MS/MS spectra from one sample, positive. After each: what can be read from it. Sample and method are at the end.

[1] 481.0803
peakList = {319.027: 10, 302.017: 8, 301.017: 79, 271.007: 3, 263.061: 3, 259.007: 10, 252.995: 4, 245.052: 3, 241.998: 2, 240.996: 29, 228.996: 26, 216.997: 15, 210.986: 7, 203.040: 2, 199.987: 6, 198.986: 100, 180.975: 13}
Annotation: Neutral losses: C6H10O5 to 319.027, C6H12O6 to 301.017. No confident formula. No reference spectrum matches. RT 0.3 min.

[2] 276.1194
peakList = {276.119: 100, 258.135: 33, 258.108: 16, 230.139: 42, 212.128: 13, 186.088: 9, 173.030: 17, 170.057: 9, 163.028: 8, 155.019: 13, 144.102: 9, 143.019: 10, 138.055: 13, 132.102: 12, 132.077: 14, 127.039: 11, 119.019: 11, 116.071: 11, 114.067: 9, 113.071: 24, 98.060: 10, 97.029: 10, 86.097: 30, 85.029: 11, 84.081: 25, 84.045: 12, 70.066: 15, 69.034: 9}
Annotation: Neutral losses: H2O to 258.108, C6H10O5 to 114.067. Low-mass fragments fit 144.102 C7H14NO2+, 138.055 C7H8NO2+, 132.102 C6H14NO2+, 127.039 C6H7O3+, 116.071 C5H10NO2+, 114.067 C4H8N3O+, 113.071 C5H9N2O+, 98.060 C5H8NO+, 97.029 C5H5O2+, 86.097 C5H12N+, 85.029 C4H5O2+, 84.081 C5H10N+, 84.045 C4H6NO+, 70.066 C4H8N+, 69.034 C4H5O+. Often a marker: 86.097 (leucine or isoleucine immonium), 84.081 (lysine or pipecolate immonium), 84.045 (glutamate or glutamine fragment); isomers are possible. No confident formula. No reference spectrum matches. RT 0.3 min.

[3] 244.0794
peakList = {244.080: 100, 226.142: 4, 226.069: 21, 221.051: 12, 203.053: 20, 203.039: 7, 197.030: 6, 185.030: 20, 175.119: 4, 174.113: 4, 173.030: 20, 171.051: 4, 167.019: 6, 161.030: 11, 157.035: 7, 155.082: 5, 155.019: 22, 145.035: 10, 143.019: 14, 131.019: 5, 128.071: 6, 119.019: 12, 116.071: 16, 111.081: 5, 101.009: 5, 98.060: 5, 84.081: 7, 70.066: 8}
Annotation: Tentative composition C8H15NNaO6+. RT 0.3 min.
Assigned peaks: m/z 70.066 C4H8N+ loss of C4H7NaO6; m/z 84.081 C5H10N+ loss of C3H5NaO6; m/z 98.060 C5H8NO+ loss of C3H7NaO5; m/z 111.081 C7H11O+ loss of CH4NNaO5; m/z 116.071 C5H10NO2+ loss of C3H5NaO4; m/z 128.071 C6H10NO2+ loss of C2H5NaO4; m/z 203.053 C6H12NaO6+ loss of C2H3N; m/z 226.069 C8H13NNaO5+ loss of H2O; m/z 244.080 precursor

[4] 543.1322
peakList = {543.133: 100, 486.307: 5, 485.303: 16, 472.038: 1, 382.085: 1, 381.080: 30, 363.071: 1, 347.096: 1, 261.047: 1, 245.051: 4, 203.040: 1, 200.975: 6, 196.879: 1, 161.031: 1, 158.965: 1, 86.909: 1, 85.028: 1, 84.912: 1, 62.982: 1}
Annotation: Likely formula C21H28O15 ([M+Na]+, ion C21H28NaO15+). This scan alone may not settle the call. RT 0.3 min.
Assigned peaks: m/z 245.051 C6H13O10+; m/z 363.071 C15H16NaO9+ loss of C6H12O6; m/z 381.080 C15H18NaO10+ loss of C6H10O5; m/z 543.133 precursor

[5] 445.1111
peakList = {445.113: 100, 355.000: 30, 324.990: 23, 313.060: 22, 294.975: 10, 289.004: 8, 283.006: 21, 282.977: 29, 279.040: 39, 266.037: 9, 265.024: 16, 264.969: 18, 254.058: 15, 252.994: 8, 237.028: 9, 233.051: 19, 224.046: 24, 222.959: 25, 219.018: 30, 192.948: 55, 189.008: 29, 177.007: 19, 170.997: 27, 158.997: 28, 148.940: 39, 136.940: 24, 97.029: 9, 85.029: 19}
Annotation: Low-mass fragments fit 97.029 C5H5O2+, 85.029 C4H5O2+. No confident formula. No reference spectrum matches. RT 0.3 min.

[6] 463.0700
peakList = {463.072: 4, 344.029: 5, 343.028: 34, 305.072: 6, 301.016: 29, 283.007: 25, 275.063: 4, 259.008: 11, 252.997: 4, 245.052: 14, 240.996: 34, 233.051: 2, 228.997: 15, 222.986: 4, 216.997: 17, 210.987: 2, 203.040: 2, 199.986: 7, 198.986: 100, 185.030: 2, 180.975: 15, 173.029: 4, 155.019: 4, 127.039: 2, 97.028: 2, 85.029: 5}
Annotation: Neutral losses: C6H10O5 to 301.016, C6H12O6 to 283.007. No confident formula. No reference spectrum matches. RT 0.3 min.

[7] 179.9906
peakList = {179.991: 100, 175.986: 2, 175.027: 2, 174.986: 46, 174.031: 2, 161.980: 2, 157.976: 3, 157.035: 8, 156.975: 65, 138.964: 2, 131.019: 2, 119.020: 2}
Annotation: Reads as inorganic or metal-containing ion. RT 0.2 min.

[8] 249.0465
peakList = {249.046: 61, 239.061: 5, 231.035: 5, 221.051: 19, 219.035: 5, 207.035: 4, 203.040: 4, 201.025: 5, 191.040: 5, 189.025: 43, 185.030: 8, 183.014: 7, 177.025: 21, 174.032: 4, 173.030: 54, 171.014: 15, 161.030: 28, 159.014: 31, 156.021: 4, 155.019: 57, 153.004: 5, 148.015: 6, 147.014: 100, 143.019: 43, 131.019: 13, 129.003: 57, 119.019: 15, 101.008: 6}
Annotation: Neutral losses: CO to 221.051, C2H4O2 to 189.025. No confident formula. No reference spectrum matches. RT 0.2 min.

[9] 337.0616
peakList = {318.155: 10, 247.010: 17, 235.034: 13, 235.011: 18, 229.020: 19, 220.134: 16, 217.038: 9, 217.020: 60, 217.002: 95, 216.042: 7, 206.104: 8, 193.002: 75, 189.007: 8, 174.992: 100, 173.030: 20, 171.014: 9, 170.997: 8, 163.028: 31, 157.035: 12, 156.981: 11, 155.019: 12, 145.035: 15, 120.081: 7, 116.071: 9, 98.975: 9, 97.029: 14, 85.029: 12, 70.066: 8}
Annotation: Low-mass fragments fit 120.081 C8H10N+, 116.071 C5H10NO2+, 97.029 C5H5O2+, 85.029 C4H5O2+, 70.066 C4H8N+. No confident formula. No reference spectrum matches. RT 0.3 min.

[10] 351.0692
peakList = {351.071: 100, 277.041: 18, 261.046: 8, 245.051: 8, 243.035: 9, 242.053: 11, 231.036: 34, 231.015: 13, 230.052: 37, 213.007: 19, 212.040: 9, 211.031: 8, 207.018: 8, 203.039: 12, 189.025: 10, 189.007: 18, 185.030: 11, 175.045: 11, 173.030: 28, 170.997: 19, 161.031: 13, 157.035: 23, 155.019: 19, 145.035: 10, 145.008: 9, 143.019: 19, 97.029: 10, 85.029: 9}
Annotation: Low-mass fragments fit 97.029 C5H5O2+, 85.029 C4H5O2+. No confident formula. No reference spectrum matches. RT 0.3 min.

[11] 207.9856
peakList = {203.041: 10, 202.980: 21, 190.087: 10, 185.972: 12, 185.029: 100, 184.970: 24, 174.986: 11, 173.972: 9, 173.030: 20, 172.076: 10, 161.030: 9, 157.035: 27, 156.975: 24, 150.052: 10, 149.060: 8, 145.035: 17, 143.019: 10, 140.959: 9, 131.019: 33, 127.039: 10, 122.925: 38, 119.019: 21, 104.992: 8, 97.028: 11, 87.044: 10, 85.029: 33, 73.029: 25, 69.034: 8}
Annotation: Reads as inorganic or metal-containing ion. This scan alone may not settle the call. RT 0.2 min.

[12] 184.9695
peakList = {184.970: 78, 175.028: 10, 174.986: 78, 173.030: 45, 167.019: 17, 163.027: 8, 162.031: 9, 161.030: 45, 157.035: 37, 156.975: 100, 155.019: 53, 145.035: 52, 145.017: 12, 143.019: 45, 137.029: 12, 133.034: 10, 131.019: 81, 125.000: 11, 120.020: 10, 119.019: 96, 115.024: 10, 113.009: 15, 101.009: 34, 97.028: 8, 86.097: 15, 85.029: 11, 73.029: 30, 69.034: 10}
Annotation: Neutral losses: CO to 156.975. No confident formula. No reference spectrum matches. RT 0.2 min.

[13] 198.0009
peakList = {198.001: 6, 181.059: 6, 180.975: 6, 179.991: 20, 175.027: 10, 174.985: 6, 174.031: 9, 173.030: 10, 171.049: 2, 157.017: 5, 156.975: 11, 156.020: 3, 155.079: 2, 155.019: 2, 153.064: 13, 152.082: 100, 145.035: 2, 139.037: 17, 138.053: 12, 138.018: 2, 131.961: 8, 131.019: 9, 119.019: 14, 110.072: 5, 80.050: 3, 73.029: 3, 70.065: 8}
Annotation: Neutral losses: H2O to 179.991. No confident formula. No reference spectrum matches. RT 0.2 min.

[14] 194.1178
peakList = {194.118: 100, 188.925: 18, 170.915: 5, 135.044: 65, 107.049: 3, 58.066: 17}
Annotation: Tentatively (4-carboxyphenyl)methyl-trimethylazanium, C[N+](C)(C)Cc1ccc(C(=O)O)cc1 or a related isomer (C11H16NO2, [M]+). Likely class: Benzene and substituted derivatives. RT 0.1 min.
Assigned peaks: m/z 58.066 C3H8N+ loss of C8H8O2; m/z 107.049 C7H7O+ loss of C4H9NO; m/z 135.044 C8H7O2+ loss of C3H9N; m/z 194.118 precursor
Possible structures for C11H16NO2 [M]+ (probability): (4-carboxyphenyl)methyl-trimethylazanium, C[N+](C)(C)Cc1ccc(C(=O)O)cc1, p=39%; (3-carboxyphenyl)methyl-trimethylazanium, C[N+](C)(C)Cc1cccc(C(=O)O)c1, p=3%; something else, p=58%

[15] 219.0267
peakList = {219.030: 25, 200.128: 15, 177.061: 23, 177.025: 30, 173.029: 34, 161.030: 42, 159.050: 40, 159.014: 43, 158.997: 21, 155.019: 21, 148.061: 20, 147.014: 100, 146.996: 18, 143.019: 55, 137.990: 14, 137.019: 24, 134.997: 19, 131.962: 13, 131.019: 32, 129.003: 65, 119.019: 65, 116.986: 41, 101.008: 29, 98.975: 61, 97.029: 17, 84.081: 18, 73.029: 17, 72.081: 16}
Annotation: Low-mass fragments fit 97.029 C5H5O2+, 73.029 C3H5O2+. No confident formula. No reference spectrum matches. RT 0.3 min.

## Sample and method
Species: Homo sapiens
Mass spectrometer: Q Exactive
Preparation in this study: Swabs extracted with 100% water, 50% or 90% ethanol, or 50% or 90% methanol; C18 reversed-phase UHPLC, Q Exactive, positive mode LC-MS/MS.
Sample: method: C18 RP-UHPLC Q Exactive positive; extract: 90% ethanol; material: feces; swab type: S2
Data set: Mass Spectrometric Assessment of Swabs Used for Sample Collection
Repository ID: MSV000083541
